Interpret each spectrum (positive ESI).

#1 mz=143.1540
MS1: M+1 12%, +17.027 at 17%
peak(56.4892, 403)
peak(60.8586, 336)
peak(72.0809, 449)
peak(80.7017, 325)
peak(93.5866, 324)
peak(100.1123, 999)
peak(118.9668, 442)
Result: Ion C8H19N2+, likely [M+H]+ of C8H18N2; structure open. Much of the strong signal is not assigned to this ion. Retention time: 452 s. Energy setting: 50.

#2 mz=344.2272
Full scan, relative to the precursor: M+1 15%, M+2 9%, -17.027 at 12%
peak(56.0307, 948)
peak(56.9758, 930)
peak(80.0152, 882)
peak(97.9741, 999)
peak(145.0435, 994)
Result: Ion formula probably C14H34NO8+. This scan alone may not settle the call. Much of the strong signal is not assigned to this ion. Retention time: 452 s. Energy setting: 50.

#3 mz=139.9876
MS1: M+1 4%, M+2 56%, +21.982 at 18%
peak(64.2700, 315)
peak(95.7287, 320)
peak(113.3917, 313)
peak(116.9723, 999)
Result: Likely inorganic or metal-containing ion. This scan alone may not settle the call. Estimated probability 0.78. Retention time: 454 s. Energy setting: 50.

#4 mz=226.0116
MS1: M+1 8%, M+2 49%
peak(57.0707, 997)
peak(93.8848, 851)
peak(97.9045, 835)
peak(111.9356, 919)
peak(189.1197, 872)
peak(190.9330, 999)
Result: Likely inorganic or metal-containing ion. Estimated probability 0.65. Retention time: 440 s. Energy setting: 50.

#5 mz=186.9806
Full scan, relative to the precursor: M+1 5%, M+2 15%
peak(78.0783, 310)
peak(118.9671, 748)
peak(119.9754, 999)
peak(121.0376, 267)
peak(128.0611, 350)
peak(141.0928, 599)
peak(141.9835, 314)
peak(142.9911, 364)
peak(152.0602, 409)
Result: Likely inorganic or metal-containing ion. Estimated probability 0.80. Retention time: 452 s. Energy setting: 50.

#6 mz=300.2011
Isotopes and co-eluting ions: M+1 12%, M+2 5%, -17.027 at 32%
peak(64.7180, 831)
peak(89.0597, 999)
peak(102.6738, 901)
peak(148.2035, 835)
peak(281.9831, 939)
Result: Ion formula probably C12H30NO7+. This ion alone may not settle the call. Much of the strong signal is not assigned to this ion. Retention time: 450 s. Energy setting: 50.

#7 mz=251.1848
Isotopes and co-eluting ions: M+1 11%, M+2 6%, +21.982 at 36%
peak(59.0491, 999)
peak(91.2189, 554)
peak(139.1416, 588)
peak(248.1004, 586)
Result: Ion formula probably C12H27O5+. Much of the strong signal is not assigned to this ion. Retention time: 454 s. Energy setting: 50.

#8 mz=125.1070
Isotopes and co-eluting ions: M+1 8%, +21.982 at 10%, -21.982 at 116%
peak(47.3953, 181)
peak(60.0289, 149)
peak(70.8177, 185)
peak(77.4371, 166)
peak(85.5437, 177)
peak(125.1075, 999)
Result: Ion formula probably C7H13N2+. This ion alone may not settle the call. Retention time: 437 s. Energy setting: 50.

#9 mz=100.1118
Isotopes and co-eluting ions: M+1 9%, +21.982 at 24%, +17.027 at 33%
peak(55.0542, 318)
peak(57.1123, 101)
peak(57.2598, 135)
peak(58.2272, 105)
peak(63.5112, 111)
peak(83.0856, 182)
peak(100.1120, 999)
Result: Neutral losses: NH3 to 83.0856, C2H7N to 55.0542. Composition C6H14N+; not identified further. Estimated probability 1.00. Retention time: 450 s. Energy setting: 50.

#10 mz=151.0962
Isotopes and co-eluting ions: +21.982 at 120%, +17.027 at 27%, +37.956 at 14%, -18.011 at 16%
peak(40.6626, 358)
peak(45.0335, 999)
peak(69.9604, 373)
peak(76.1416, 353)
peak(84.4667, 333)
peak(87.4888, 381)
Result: Composition C6H15O4+; not identified further. This scan alone may not settle the call. Much of the strong signal is not assigned to this ion. Retention time: 452 s. Energy setting: 50.

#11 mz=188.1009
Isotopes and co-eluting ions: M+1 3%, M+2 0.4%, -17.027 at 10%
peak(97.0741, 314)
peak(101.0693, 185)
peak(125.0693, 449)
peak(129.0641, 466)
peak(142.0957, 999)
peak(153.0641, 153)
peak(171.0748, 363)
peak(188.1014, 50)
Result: Neutral losses: NH3 to 171.0748, H2O + NH3 to 153.0641, CH2O2 to 142.0957. Formula: undetermined. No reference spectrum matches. Retention time: 451 s. Energy setting: 50.

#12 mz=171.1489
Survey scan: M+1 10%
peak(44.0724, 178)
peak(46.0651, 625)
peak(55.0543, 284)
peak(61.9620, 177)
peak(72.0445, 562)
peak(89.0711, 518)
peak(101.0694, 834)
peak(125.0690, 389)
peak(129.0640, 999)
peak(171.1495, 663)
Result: Composition C9H19N2O+; not identified further. Retention time: 454 s. Energy setting: 50.

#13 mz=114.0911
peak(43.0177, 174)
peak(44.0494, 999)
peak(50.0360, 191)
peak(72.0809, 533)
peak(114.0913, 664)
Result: Neutral losses: C2H2O to 72.0809. Ion formula probably C6H12NO+. Estimated probability 0.69. The spectrum may be mixed. Retention time: 442 s. Energy setting: 50.

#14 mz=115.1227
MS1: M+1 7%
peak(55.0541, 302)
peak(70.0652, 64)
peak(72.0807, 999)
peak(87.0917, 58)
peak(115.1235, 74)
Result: Assigned ions: 87.0917 C4H11N2+, 72.0807 C4H10N+, 70.0652 C4H8N+, 55.0541 C4H7+. Ion C6H15N2+, likely [M+H]+ of C6H14N2; structure open. Estimated probability 0.74. Retention time: 437 s. Energy setting: 50.
Chance of each structure for C6H14N2 [M+H]+: 2,4,5-trimethylimidazolidine, CC1NC(C)C(C)N1 0.05; 2-methyl-1,3-diazepane, CC1NCCCCN1 0.04; N'-ethenylbutane-1,4-diamine, C=CNCCCCN 0.04; 2-(aziridin-1-yl)-2-methylpropan-1-amine, CC(C)(CN)N1CC1 0.03; other 0.84

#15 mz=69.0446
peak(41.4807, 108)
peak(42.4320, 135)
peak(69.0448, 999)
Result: Composition C3H5N2+; not identified further. May be an in-source fragment. Retention time: 453 s. Energy setting: 50.

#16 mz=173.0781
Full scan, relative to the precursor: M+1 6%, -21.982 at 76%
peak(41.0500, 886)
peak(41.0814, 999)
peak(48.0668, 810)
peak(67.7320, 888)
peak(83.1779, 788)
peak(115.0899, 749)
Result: Ion formula probably C6H14NaO4+. This ion alone may not settle the call. Much of the strong signal is not assigned to this ion. Retention time: 450 s. Energy setting: 50.

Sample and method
Instrument: Thermo Orbitrap Exploris 240
Sample metadata: run type: blank
Dataset: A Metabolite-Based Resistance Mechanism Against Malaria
